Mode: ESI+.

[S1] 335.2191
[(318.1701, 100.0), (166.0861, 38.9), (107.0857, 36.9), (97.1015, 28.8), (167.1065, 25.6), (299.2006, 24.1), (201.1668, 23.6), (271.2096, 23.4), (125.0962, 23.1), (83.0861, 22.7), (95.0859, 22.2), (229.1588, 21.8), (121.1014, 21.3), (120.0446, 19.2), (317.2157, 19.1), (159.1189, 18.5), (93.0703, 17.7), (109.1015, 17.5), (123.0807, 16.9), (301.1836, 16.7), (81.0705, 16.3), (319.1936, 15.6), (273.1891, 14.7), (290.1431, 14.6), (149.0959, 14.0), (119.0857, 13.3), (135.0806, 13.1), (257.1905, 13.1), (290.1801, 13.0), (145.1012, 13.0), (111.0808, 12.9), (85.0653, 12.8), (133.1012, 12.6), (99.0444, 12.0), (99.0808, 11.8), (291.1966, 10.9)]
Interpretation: By mass alone: 135.0806 C9H11O+, 133.1012 C10H13+, 125.0962 C8H13O+, 123.0807 C8H11O+, 121.1014 C9H13+, 119.0857 C9H11+, 111.0808 C7H11O+, 109.1015 C8H13+, 107.0857 C8H11+, 99.0808 C6H11O+, 99.0444 C5H7O2+, 97.1015 C7H13+, 95.0859 C7H11+, 93.0703 C7H9+, 85.0653 C5H9O+, 83.0861 C6H11+, 81.0705 C6H9+. Elutes at 262 s.

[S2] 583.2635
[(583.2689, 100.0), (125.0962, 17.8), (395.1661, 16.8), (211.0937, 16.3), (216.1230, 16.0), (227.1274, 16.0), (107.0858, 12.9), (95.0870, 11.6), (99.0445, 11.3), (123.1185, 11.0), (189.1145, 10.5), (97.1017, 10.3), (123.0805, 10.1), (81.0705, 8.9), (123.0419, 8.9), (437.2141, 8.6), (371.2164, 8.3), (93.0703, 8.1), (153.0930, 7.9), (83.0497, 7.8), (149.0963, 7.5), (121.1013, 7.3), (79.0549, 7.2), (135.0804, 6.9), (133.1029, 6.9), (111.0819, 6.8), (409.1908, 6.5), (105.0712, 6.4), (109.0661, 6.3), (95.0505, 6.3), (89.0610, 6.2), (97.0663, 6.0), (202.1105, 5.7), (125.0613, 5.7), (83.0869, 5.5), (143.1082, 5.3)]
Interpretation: By mass alone: 149.0963 C10H13O+, 135.0804 C9H11O+, 125.0962 C8H13O+, 123.0805 C8H11O+, 121.1013 C9H13+, 107.0858 C8H11+, 99.0445 C5H7O2+, 97.1017 C7H13+, 93.0703 C7H9+, 83.0497 C5H7O+, 81.0705 C6H9+, 79.0549 C6H7+. Elutes at 266 s.

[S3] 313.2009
[(277.1796, 100.0) [C17H25O3+], (259.1690, 79.5) [C17H23O2+], (121.1013, 33.4) [C9H13+], (107.0858, 27.7) [C8H11+], (213.1636, 26.4) [C16H21+], (95.0859, 25.7) [C7H11+], (149.0597, 24.6) [C9H9O2+], (249.1846, 24.2) [C16H25O2+], (231.1742, 23.5) [C16H23O+], (278.1830, 22.6), (241.1585, 22.0) [C17H21O+], (81.0705, 22.0) [C6H9+], (260.1722, 20.8), (93.0703, 20.8) [C7H9+], (133.1012, 18.3) [C10H13+], (135.1168, 17.4) [C10H15+], (158.1173, 16.9), (161.0960, 15.7) [C11H13O+], (131.0856, 14.6) [C10H11+], (79.0548, 14.5) [C6H7+], (163.0752, 14.4) [C10H11O2+], (149.0960, 12.6) [C10H13O+], (145.1010, 11.9) [C11H13+], (295.1908, 11.6) [C17H27O4+], (119.0857, 11.6) [C9H11+], (135.0805, 10.6) [C9H11O+], (223.1483, 10.6) [C17H19+], (147.1168, 10.5) [C11H15+], (109.1016, 9.9) [C8H13+], (123.0806, 9.6) [C8H11O+], (175.1114, 9.5), (157.1010, 9.2) [C12H13+], (105.0702, 8.9) [C8H9+], (212.2007, 8.6), (91.0546, 8.3) [C7H7+], (125.0962, 8.2) [C8H13O+]]
Interpretation: C17H29O5+; most likely C17H28O5 as [M+H]+. No structure assigned. Elutes at 254 s.

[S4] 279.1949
[(279.1981, 100.0) [C17H27O3+ (precursor)], (219.0567, 81.2), (105.0702, 46.0) [C8H9+], (91.0547, 43.1) [C7H7+], (261.1887, 35.8), (233.1326, 35.6), (133.1011, 33.6) [C10H13+], (117.0699, 29.2) [C9H9+], (81.0704, 27.0) [C6H9+], (109.0649, 25.5) [C7H9O+], (95.0859, 24.4) [C7H11+], (132.0809, 23.0), (175.1119, 22.6) [C12H15O+], (107.0859, 22.4) [C8H11+], (121.1015, 21.1) [C9H13+], (109.1013, 20.9) [C8H13+], (149.0233, 19.4), (93.0703, 19.3) [C7H9+], (123.0804, 18.8) [C8H11O+], (125.0959, 18.2) [C8H13O+], (263.1685, 18.1), (234.1350, 17.9), (149.0964, 17.1) [C10H13O+], (99.0444, 16.5) [C5H7O2+], (151.1117, 16.0) [C10H15O+], (107.0493, 15.9) [C7H7O+], (111.0806, 15.6) [C7H11O+], (245.1530, 14.8), (145.1012, 14.7) [C11H13+], (191.0849, 14.6), (135.1170, 13.5) [C10H15+], (135.0807, 13.3) [C9H11O+], (137.0964, 13.2) [C9H13O+], (119.0856, 12.9) [C9H11+], (163.1117, 12.4) [C11H15O+], (262.1884, 12.3)]
Interpretation: C17H27O3+; most likely C17H26O3 as [M+H]+. No structure assigned. Elutes at 250 s.

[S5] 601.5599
[(240.2319, 100.0) [C15H30NO+], (301.2845, 49.8) [C17H37N2O2+], (241.2352, 18.0), (302.2878, 12.2), (227.1273, 5.0) [C12H19O4+], (125.0961, 4.5) [C8H13O+], (99.0444, 3.3), (95.0858, 2.9), (189.1121, 2.9), (107.0859, 2.8), (97.1014, 2.7), (123.0805, 2.5)]
Interpretation: Best ion formula, uncertain: C34H73N4O4+. Elutes at 271 s.
Structure candidates for C17H36N2O2 [2M+H]+, most likely first: lauramidopropyl dimethylamine oxide, CCCCCCCCCCCC(=O)NCCC[N+](C)(C)[O-] (0.30) | other (0.70)

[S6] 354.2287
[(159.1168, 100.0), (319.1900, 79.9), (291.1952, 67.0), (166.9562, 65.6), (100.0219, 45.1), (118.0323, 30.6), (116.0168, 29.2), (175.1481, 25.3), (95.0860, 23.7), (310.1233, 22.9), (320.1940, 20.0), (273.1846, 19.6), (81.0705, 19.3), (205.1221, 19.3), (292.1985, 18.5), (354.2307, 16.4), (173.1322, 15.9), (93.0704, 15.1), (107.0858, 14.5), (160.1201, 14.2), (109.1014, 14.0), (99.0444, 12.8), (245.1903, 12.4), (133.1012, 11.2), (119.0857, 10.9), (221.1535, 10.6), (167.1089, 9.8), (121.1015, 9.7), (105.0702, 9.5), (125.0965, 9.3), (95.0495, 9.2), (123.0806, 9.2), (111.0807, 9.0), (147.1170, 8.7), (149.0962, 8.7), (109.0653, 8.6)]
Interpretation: By mass alone: 173.1322 C13H17+, 159.1168 C12H15+, 149.0962 C10H13O+, 147.1170 C11H15+, 133.1012 C10H13+, 125.0965 C8H13O+, 123.0806 C8H11O+, 121.1015 C9H13+, 119.0857 C9H11+, 111.0807 C7H11O+, 109.1014 C8H13+, 109.0653 C7H9O+, 107.0858 C8H11+, 105.0702 C8H9+, 99.0444 C5H7O2+, 95.0860 C7H11+, 95.0495 C6H7O+, 93.0704 C7H9+, 81.0705 C6H9+. Elutes at 251 s.

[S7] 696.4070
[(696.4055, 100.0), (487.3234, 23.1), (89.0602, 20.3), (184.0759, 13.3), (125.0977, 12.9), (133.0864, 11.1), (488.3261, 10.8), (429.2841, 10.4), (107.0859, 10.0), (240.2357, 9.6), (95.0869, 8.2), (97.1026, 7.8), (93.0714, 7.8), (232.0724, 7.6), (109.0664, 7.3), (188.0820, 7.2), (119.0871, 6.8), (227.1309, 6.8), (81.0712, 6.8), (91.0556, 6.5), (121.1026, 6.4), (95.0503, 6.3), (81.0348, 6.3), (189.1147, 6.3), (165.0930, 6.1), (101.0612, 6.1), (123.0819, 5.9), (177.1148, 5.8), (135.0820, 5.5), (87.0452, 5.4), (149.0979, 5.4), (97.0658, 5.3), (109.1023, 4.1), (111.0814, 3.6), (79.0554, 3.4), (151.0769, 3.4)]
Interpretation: By mass alone: 133.0864 C6H13O3+, 107.0859 C8H11+, 89.0602 C4H9O2+. Possible markers: 133.0864 (polyethylene glycol unit), 89.0602 (polyethylene glycol unit). Elutes at 262 s.

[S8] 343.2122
[(261.1847, 100.0) [C17H25O2+], (226.2164, 45.2), (95.0860, 42.2) [C7H11+], (291.1955, 39.7), (279.1952, 37.4) [C17H27O3+], (289.1798, 35.8) [C18H25O3+], (107.0859, 34.9) [C8H11+], (307.1902, 31.2) [C18H27O4+], (109.1015, 30.5) [C8H13+], (167.1066, 29.5) [C10H15O2+], (149.0961, 26.8) [C10H13O+], (81.0704, 26.1) [C6H9+], (133.1011, 24.4) [C10H13+], (325.2010, 24.2) [C18H29O5+], (97.1016, 23.8) [C7H13+], (93.0703, 23.2) [C7H9+], (309.2058, 22.7), (262.1881, 21.7), (83.0862, 21.0) [C6H11+], (119.0857, 20.9) [C9H11+], (121.1013, 20.5) [C9H13+], (145.1012, 19.9) [C11H13+], (163.1117, 19.4) [C11H15O+], (163.0754, 18.1) [C10H11O2+], (183.1739, 16.9) [C12H23O+], (125.0963, 16.8) [C8H13O+], (135.0806, 16.4) [C9H11O+], (123.0805, 14.8) [C8H11O+], (282.2422, 14.7), (243.1747, 14.6) [C17H23O+], (147.1168, 14.6) [C11H15+], (189.1145, 14.5), (135.1170, 14.3) [C10H15+], (131.0858, 14.2) [C10H11+], (137.0961, 14.1) [C9H13O+], (79.0548, 13.5) [C6H7+]]
Interpretation: C18H31O6+; most likely C18H30O6 as [M+H]+. No structure assigned. Elutes at 250 s.

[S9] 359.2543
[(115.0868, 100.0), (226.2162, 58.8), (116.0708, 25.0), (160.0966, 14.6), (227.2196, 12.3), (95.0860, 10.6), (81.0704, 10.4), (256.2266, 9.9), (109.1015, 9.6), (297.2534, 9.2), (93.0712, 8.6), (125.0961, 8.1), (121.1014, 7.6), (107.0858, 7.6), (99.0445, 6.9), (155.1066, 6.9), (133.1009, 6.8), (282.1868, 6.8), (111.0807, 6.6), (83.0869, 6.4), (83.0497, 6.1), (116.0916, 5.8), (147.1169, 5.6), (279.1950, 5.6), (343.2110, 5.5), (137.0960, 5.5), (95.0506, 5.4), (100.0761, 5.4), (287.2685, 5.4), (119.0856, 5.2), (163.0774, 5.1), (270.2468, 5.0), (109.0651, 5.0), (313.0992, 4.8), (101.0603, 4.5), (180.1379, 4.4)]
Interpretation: By mass alone: 155.1066 C9H15O2+, 147.1169 C11H15+, 137.0960 C9H13O+, 133.1009 C10H13+, 125.0961 C8H13O+, 121.1014 C9H13+, 119.0856 C9H11+, 116.0708 C5H10NO2+, 115.0868 C5H11N2O+, 111.0807 C7H11O+, 109.1015 C8H13+, 107.0858 C8H11+, 100.0761 C5H10NO+, 99.0445 C5H7O2+, 95.0860 C7H11+, 83.0497 C5H7O+, 81.0704 C6H9+. Ranked ion formulas (unconfirmed): C18H35N2O5+ 0.25. Elutes at 266 s.

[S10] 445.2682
[(240.2319, 100.0) [C15H30NO+], (206.0457, 68.2), (445.2692, 44.2) [C20H42N2NaO5S+ (precursor)], (149.0596, 22.8) [C9H9O2+], (241.2355, 19.4), (307.2718, 16.7) [C17H36N2NaO+], (429.2490, 11.8), (133.0645, 10.5) [C9H9O+], (227.1273, 10.4) [C12H19O4+], (125.0964, 9.6) [C8H13O+], (241.1426, 8.9), (149.0235, 7.8) [C8H5O3+], (97.1016, 6.8) [C7H13+], (139.1115, 6.6) [C9H15O+], (121.1012, 6.4) [C9H13+], (95.0859, 6.0) [C7H11+], (189.1123, 5.7) [C9H17O4+], (81.0705, 5.3) [C6H9+], (107.0859, 5.2) [C8H11+], (109.1014, 5.1) [C8H13+], (245.1383, 4.9) [C12H21O5+], (203.1275, 4.8) [C10H19O4+], (411.2347, 4.8), (89.0602, 4.5), (259.1523, 4.5), (93.0705, 4.4) [C7H9+], (207.0489, 4.2), (308.2746, 4.1), (99.0443, 4.1) [C5H7O2+], (83.0860, 3.6), (285.2900, 3.2), (188.0349, 3.2), (105.0337, 3.1), (109.0649, 3.1), (111.0805, 2.9), (123.0804, 2.8)]
Interpretation: [M+Na]+ of C20H42N2O5S; probably CCCCCCCCCCCC(=O)NCCC[N+](C)(C)CC(O)CS(=O)(=O)[O-] or a near isomer. Elutes at 257 s.
Structure candidates for C20H42N2O5S [M+Na]+, most likely first: CCCCCCCCCCCC(=O)NCCC[N+](C)(C)CC(O)CS(=O)(=O)[O-] (0.72) | other (0.28)

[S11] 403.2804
[(226.2163, 100.0) [C14H28NO+], (270.2425, 24.8) [C16H32NO2+], (227.2196, 18.3), (271.2456, 5.6), (240.2321, 3.0), (95.0859, 2.7), (125.0961, 2.1)]
Interpretation: Best ion formula, uncertain: C20H39N2O6+. Likely class: Carboxylic acids and derivatives. Elutes at 253 s.
Structure candidates for C20H38N2O6 [M+H]+, most likely first: CCCCCCCCCCCC(=O)N(CCO)CCN(CC(=O)O)CC(=O)O (0.28) | CCCCCCCCCCCC(=O)NCCN(CCOCC(=O)O)CC(=O)O (0.10) | other (0.62)

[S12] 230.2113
[(76.0763, 100.0) [C3H10NO+], (212.2007, 24.7) [C13H26NO+], (230.2112, 21.7) [C13H28NO2+ (precursor)], (95.0859, 7.3) [C7H11+], (81.0704, 6.0) [C6H9+], (155.1429, 5.8) [C10H19O+], (213.1847, 5.7) [C13H25O2+], (85.1017, 5.7) [C6H13+], (76.0399, 4.4) [C2H6NO2+], (213.2043, 4.3), (77.0795, 3.4), (139.1117, 3.4), (121.1013, 2.9)]
Interpretation: Tentatively N-(2-hydroxypropyl)decanamide, CCCCCCCCCC(=O)NCC(C)O (C13H27NO2, [M+H]+). Likely class: Fatty Acyls. Elutes at 266 s.
Structure candidates for C13H27NO2 [M+H]+, most likely first: N-(2-hydroxypropyl)decanamide, CCCCCCCCCC(=O)NCC(C)O (0.52) | other (0.48)

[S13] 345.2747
[(226.2162, 100.0) [C14H28NO+], (227.2195, 18.6), (345.2743, 10.3) [C18H37N2O4+ (precursor)], (270.2423, 6.2) [C16H32NO2+], (284.2216, 4.4) [C16H30NO3+]]
Interpretation: Tentatively CCCCCCCCCCCC(=O)NCCN(CCO)CC(=O)O or a related isomer (C18H36N2O4, [M+H]+). Likely class: Carboxylic acids and derivatives. Elutes at 253 s.
Structure candidates for C18H36N2O4 [M+H]+, most likely first: CCCCCCCCCCCC(=O)NCCN(CCO)CC(=O)O (0.66) | other (0.34)

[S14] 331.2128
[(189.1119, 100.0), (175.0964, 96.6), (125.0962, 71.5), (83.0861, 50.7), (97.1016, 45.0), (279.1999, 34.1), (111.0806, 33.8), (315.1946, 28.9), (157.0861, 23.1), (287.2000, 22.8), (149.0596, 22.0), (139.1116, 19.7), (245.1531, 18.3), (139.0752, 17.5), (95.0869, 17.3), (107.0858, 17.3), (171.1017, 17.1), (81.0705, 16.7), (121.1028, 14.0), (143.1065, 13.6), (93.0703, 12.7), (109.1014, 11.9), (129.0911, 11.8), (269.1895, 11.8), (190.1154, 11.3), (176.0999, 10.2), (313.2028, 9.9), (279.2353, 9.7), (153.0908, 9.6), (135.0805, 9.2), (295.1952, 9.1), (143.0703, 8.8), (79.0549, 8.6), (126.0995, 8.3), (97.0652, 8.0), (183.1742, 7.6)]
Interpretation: By mass alone: 171.1017 C9H15O3+, 157.0861 C8H13O3+, 143.0703 C7H11O3+, 129.0911 C7H13O2+, 125.0962 C8H13O+, 111.0806 C7H11O+, 109.1014 C8H13+, 107.0858 C8H11+, 97.1016 C7H13+, 97.0652 C6H9O+, 93.0703 C7H9+, 83.0861 C6H11+, 81.0705 C6H9+, 79.0549 C6H7+. Elutes at 268 s.

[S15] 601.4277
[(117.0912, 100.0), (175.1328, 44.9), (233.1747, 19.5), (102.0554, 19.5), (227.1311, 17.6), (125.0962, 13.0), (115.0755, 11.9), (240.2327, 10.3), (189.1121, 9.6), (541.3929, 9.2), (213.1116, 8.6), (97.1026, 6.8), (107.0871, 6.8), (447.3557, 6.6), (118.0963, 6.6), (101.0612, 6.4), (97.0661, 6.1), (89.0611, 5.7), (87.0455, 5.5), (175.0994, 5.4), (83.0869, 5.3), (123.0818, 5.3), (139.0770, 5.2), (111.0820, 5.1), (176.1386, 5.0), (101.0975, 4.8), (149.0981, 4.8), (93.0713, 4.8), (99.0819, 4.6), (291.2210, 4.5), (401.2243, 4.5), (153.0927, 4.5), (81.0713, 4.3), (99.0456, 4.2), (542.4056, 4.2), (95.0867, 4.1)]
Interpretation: By mass alone: 125.0962 C8H13O+, 117.0912 C6H13O2+, 115.0755 C6H11O2+, 102.0554 C4H8NO2+. Elutes at 257 s.

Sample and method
Study organism: Bike
Acquired on: Q Exactive
Study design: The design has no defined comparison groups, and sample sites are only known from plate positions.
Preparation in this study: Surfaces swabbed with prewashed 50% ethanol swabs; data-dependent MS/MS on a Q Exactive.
Extract: 50% ethanol swab
Material: swab of bike, helmet or lock surface
Setting: bike and helmet surfaces
Study: Wide MS Course Human Habitat Group 1
MassIVE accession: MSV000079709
